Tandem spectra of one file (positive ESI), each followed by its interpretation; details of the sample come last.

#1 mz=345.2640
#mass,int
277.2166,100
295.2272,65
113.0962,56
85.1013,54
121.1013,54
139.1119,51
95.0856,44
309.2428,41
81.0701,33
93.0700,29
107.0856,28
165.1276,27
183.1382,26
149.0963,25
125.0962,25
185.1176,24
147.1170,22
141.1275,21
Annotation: Tentatively the lipid FA 18:1;O3 methyl ester (C19H36O5, [M+H]+). Retention 9.7 min.
Annotated peaks: m/z 309.2428 C19H33O3+ (loss of 2 H2O); m/z 295.2272 C18H31O3+ (loss of CH6O2); m/z 277.2166 C18H29O2+ (loss of CH8O3); m/z 185.1176 C10H17O3+; m/z 183.1382 C11H19O2+; m/z 165.1276 C11H17O+; m/z 149.0963 C10H13O+; m/z 147.1170 C11H15+; m/z 141.1275 C9H17O+; m/z 139.1119 C9H15O+; m/z 125.0962 C8H13O+; m/z 121.1013 C9H13+; m/z 113.0962 C7H13O+; m/z 107.0856 C8H11+; m/z 95.0856 C7H11+; m/z 93.0700 C7H9+; m/z 85.1013 C6H13+; m/z 81.0701 C6H9+

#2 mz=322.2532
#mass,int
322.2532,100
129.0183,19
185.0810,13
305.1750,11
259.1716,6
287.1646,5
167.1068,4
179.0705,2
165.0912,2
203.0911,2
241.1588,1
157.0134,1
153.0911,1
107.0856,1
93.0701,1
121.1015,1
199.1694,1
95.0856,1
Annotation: Fragments with one fitting formula: 107.0856 C8H11+, 93.0701 C7H9+. Retention 9.2 min.

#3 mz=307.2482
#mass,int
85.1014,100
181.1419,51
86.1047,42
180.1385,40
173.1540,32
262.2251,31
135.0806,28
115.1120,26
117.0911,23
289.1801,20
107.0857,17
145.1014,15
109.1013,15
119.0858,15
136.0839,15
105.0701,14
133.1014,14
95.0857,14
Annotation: C16H35O5+; most likely C16H34O5 as [M+H]+. No structure assigned. Retention 9.2 min.
Annotated peaks: m/z 173.1540 C10H21O2+; m/z 145.1014 C11H13+; m/z 135.0806 C9H11O+; m/z 133.1014 C10H13+; m/z 119.0858 C9H11+; m/z 117.0911 C6H13O2+; m/z 115.1120 C7H15O+; m/z 109.1013 C8H13+; m/z 107.0857 C8H11+; m/z 105.0701 C8H9+; m/z 95.0857 C7H11+; m/z 85.1014 C6H13+

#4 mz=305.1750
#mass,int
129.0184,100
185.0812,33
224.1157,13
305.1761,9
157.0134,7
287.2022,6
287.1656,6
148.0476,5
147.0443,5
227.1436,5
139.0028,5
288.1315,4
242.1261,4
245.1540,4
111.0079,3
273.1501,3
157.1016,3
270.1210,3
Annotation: Best ion formula, uncertain: C18H25O4+. Retention 9.0 min.
Annotated peaks: m/z 305.1761 precursor; m/z 287.1656 C18H23O3+ (loss of H2O); m/z 227.1436 C16H19O+ (loss of C2H6O3); m/z 185.0812 C9H13O4+; m/z 147.0443 C9H7O2+; m/z 129.0184 C5H5O4+

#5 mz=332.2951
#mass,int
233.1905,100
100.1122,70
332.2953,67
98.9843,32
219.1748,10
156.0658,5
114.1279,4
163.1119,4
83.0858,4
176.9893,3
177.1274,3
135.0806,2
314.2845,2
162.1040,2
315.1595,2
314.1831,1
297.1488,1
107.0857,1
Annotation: C22H38NO+; most likely C22H37NO as [M+H]+. No structure assigned. Retention 9.4 min.
Annotated peaks: m/z 332.2953 precursor; m/z 233.1905 C16H25O+ (loss of C6H13N); m/z 219.1748 C15H23O+; m/z 163.1119 C11H15O+; m/z 114.1279 C7H16N+; m/z 100.1122 C6H14N+

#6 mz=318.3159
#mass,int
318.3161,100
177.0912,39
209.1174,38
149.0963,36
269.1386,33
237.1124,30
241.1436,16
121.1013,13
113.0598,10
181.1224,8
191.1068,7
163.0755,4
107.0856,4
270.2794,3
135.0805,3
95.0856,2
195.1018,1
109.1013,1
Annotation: Fragments with one fitting formula: 121.1013 C9H13+, 113.0598 C6H9O2+, 107.0856 C8H11+. Retention 9.6 min.

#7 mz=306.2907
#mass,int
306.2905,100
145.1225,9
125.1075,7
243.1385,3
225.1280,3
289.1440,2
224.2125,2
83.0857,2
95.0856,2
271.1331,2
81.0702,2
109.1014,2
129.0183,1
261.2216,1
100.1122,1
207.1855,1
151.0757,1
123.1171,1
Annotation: Best ion formula, uncertain: C19H36N3+. Retention 9.5 min.

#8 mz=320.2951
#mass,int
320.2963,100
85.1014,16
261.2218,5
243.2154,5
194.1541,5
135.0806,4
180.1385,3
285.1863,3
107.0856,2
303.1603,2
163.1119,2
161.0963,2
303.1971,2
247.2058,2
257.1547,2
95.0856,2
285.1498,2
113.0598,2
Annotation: [M]+ of C21H38NO; a weak lead is benzyl-(2-hydroxydodecyl)-dimethylazanium, CCCCCCCCCCC(O)C[N+](C)(C)Cc1ccccc1 or something close to it. A better scan would help confirm this. Retention 9.4 min.
Annotated peaks: m/z 320.2963 precursor; m/z 261.2218 C18H29O+ (loss of C3H9N); m/z 247.2058 C17H27O+ (loss of C4H11N); m/z 194.1541 C12H20NO+; m/z 180.1385 C11H18NO+; m/z 163.1119 C11H15O+; m/z 161.0963 C11H13O+; m/z 135.0806 C9H11O+; m/z 107.0856 C8H11+; m/z 95.0856 C7H11+; m/z 85.1014 C6H13+
Ranked candidates for C21H38NO [M]+: benzyl-(2-hydroxydodecyl)-dimethylazanium, CCCCCCCCCCC(O)C[N+](C)(C)Cc1ccccc1 (0.57); other (0.43)

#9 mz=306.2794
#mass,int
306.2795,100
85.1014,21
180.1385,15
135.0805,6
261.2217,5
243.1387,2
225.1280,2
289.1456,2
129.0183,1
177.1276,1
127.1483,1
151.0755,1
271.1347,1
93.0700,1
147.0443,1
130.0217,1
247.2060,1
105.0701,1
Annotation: C20H36NO+; most likely C20H35NO as [M+H]+. No structure assigned. Retention 9.2 min.
Annotated peaks: m/z 306.2795 precursor; m/z 261.2217 C18H29O+ (loss of C2H7N); m/z 180.1385 C11H18NO+; m/z 177.1276 C12H17O+; m/z 135.0805 C9H11O+; m/z 127.1483 C9H19+; m/z 93.0700 C7H9+; m/z 85.1014 C6H13+

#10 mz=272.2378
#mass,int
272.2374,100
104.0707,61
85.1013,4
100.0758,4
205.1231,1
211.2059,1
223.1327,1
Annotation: Fragments with one fitting formula: 85.1013 C6H13+. Retention 9.1 min.

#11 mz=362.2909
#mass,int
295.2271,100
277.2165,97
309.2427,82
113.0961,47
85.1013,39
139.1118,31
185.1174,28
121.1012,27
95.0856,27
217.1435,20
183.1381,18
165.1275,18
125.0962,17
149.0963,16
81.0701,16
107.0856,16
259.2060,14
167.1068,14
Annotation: Ranked ion formulas (unconfirmed): C19H40NO5+ (score 0.83, explains 100%). Under C19H40NO5+: fragments: 309.2427 C19H33O3+, 295.2271 C18H31O3+, 277.2165 C18H29O2+, 259.2060 C18H27O+, 217.1435 C11H21O4+, 185.1174 C10H17O3+, 183.1381 C11H19O2+, 167.1068 C10H15O2+, 165.1275 C11H17O+, 149.0963 C10H13O+, 139.1118 C9H15O+, 125.0962 C8H13O+, 121.1012 C9H13+, 113.0961 C7H13O+, 107.0856 C8H11+, 95.0856 C7H11+, 85.1013 C6H13+, 81.0701 C6H9+. Retention 9.7 min.

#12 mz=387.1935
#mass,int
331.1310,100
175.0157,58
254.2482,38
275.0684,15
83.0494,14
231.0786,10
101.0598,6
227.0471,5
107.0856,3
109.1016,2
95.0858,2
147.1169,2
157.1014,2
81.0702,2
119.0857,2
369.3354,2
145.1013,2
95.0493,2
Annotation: C21H27N2O5+; most likely C21H26N2O5 as [M+H]+. No structure assigned. Retention 9.7 min.

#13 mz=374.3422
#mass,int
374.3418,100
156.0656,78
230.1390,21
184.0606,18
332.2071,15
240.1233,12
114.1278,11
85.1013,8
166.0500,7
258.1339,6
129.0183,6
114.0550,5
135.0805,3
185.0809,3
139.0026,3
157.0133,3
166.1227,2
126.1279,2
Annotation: The ion is C25H44NO+. A better scan would help confirm this. Much of the strong signal is not assigned to this ion. Retention 9.8 min.

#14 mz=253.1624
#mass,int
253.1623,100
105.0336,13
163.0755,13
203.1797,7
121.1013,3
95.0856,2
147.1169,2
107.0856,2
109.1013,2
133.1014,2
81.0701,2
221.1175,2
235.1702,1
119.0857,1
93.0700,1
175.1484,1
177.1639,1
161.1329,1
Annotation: Fragments with one fitting formula: 161.1329 C12H17+, 147.1169 C11H15+, 133.1014 C10H13+, 121.1013 C9H13+, 119.0857 C9H11+, 109.1013 C8H13+, 107.0856 C8H11+, 95.0856 C7H11+, 93.0700 C7H9+, 81.0701 C6H9+. Retention 9.3 min.

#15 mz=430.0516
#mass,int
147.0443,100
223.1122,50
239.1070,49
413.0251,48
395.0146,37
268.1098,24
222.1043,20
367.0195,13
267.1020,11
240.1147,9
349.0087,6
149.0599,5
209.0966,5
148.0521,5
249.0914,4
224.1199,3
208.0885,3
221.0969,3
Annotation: Ranked ion formulas (unconfirmed): C21H17ClNO5S+ (score 0.10, explains 100%). Mass differences fit NH3 to 413.0251, H2O + NH3 to 395.0146. Retention 9.5 min.

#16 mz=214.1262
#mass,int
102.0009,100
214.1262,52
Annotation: [M+H]+ of C11H19NOS, probably Octhilinone, CCCCCCCCn1sccc1=O. A better scan would help confirm this. Retention 9.5 min.
Annotated peaks: m/z 214.1262 precursor; m/z 102.0009 C3H4NOS+
Ranked candidates for C11H19NOS [M+H]+: Octhilinone, CCCCCCCCn1sccc1=O (0.86); 2-octoxy-1,3-thiazole, CCCCCCCCOc1nccs1 (0.03); other (0.11)

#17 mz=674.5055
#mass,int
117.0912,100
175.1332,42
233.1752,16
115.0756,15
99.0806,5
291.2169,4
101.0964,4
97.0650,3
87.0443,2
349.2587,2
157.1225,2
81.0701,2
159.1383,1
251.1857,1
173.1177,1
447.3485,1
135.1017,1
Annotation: [M+NH4]+ of C33H68O12, probably PPG (11), CC(O)COC(C)COC(C)COC(C)COC(C)COC(C)COC(C)COC(C)COC(C)COC(C)COC(C)CO. Retention 9.6 min.
Annotated peaks: m/z 233.1752 C12H25O4+; m/z 175.1332 C9H19O3+; m/z 117.0912 C6H13O2+; m/z 115.0756 C6H11O2+; m/z 99.0806 C6H11O+
Ranked candidates for C33H68O12 [M+NH4]+: PPG (11), CC(O)COC(C)COC(C)COC(C)COC(C)COC(C)COC(C)COC(C)COC(C)COC(C)COC(C)CO (0.71); other (0.29)

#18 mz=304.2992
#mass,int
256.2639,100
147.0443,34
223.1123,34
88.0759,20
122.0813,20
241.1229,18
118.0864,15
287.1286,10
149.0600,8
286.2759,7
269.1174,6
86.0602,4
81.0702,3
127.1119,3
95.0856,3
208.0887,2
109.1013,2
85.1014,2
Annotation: Best ion formula, uncertain: C21H38N+. A better scan would help confirm this. Retention 9.2 min.

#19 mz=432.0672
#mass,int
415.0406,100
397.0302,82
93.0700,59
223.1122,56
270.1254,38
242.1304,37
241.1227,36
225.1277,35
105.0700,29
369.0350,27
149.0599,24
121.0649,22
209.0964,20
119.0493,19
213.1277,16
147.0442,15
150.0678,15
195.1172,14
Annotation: Best ion formula, uncertain: C18H19BrN5O3+. Retention 9.4 min.
Annotated peaks: m/z 415.0406 C18H16BrN4O3+ (loss of NH3); m/z 397.0302 C18H14BrN4O2+ (loss of H2O + NH3); m/z 369.0350 C17H14BrN4O+ (loss of CH5NO2); m/z 213.1277 C15H17O+; m/z 209.0964 C15H13O+; m/z 195.1172 C15H15+; m/z 150.0678 C9H10O2+•; m/z 149.0599 C9H9O2+; m/z 147.0442 C9H7O2+; m/z 121.0649 C8H9O+; m/z 119.0493 C8H7O+; m/z 105.0700 C8H9+; m/z 93.0700 C7H9+

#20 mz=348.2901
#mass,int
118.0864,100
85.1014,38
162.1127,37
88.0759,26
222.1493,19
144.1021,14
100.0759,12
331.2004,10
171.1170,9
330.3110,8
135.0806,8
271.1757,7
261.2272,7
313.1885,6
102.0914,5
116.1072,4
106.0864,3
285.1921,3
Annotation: The ion is C22H38NO2+. A better scan would help confirm this. Retention 9.2 min.
Annotated peaks: m/z 222.1493 C13H20NO2+; m/z 171.1170 C13H15+; m/z 144.1021 C7H14NO2+; m/z 135.0806 C9H11O+; m/z 118.0864 C5H12NO2+; m/z 102.0914 C5H12NO+; m/z 100.0759 C5H10NO+; m/z 88.0759 C4H10NO+; m/z 85.1014 C6H13+

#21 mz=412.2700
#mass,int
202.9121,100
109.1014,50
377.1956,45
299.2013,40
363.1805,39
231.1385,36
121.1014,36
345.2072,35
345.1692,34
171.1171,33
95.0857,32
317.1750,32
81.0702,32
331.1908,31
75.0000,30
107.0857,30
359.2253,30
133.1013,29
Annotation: C22H38NO6+; most likely C22H34O6 as [M+NH4]+. No structure assigned. Retention 9.1 min.
Annotated peaks: m/z 345.2072 C21H29O4+ (loss of CH9NO2); m/z 331.1908 C20H27O4+ (loss of C2H11NO2); m/z 317.1750 C19H25O4+ (loss of C3H13NO2); m/z 299.2013 C20H27O2+; m/z 171.1171 C13H15+; m/z 133.1013 C10H13+; m/z 121.1014 C9H13+; m/z 109.1014 C8H13+; m/z 107.0857 C8H11+; m/z 95.0857 C7H11+; m/z 81.0702 C6H9+

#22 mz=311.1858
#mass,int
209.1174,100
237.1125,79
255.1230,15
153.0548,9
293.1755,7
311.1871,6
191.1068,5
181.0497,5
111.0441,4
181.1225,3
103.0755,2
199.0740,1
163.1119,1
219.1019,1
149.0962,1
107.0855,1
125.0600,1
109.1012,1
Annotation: C17H27O5+; most likely C17H26O5 as [M+H]+. No structure assigned. Retention 9.4 min.
Annotated peaks: m/z 311.1871 precursor; m/z 293.1755 C17H25O4+ (loss of H2O); m/z 255.1230 C13H19O5+ (loss of C4H8); m/z 237.1125 C13H17O4+ (loss of C4H10O); m/z 209.1174 C12H17O3+; m/z 191.1068 C12H15O2+; m/z 181.0497 C9H9O4+; m/z 153.0548 C8H9O3+; m/z 111.0441 C6H7O2+

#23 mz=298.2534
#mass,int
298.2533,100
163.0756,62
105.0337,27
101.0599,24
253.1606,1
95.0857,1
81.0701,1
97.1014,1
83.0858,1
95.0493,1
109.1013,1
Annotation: Best ion formula, uncertain: C21H32N+. May be an in-source fragment. Much of the strong signal is not assigned to this ion. Retention 9.6 min.

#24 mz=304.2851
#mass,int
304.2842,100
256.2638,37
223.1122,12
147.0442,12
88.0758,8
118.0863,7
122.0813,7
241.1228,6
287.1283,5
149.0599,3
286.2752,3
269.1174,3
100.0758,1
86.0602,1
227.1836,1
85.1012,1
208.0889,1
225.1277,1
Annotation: C17H38NO3+; most likely C17H37NO3 as [M+H]+. No structure assigned. Retention 9.2 min.
Annotated peaks: m/z 304.2842 precursor; m/z 286.2752 C17H36NO2+ (loss of H2O); m/z 256.2638 C16H34NO+ (loss of CH4O2); m/z 122.0813 C4H12NO3+; m/z 118.0863 C5H12NO2+; m/z 88.0758 C4H10NO+
Ranked candidates for C17H37NO3 [M+H]+: N,N-bis(2-hydroxyethyl)tridecan-1-amine oxide, CCCCCCCCCCCCC[N+]([O-])(CCO)CCO (0.47); other (0.53)

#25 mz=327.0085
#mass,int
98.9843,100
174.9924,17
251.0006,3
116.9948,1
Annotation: Best ion formula, uncertain: C9H19Cl3O4P+. Retention 9.4 min.
Ranked candidates for C9H18Cl3O4P [M+H]+: Tris(2-chloropropyl) phosphate, CC(Cl)COP(=O)(OCC(C)Cl)OCC(C)Cl (0.39); Tris(1-chloro-2-propyl)phosphate, CC(CCl)OP(=O)(OC(C)CCl)OC(C)CCl (0.17); bis(1-chloropropan-2-yl) 2-chloropropyl phosphate, CC(Cl)COP(=O)(OC(C)CCl)OC(C)CCl (0.06); 1-chloropropan-2-yl bis(2-chloropropyl) phosphate, CC(Cl)COP(=O)(OCC(C)Cl)OC(C)CCl (0.04); Tris(3-chloropropyl) phosphate, O=P(OCCCCl)(OCCCCl)OCCCCl (0.04); other (0.30)

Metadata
Source given for the study: environmental samples
Mass spectrometer: Q Exactive
Study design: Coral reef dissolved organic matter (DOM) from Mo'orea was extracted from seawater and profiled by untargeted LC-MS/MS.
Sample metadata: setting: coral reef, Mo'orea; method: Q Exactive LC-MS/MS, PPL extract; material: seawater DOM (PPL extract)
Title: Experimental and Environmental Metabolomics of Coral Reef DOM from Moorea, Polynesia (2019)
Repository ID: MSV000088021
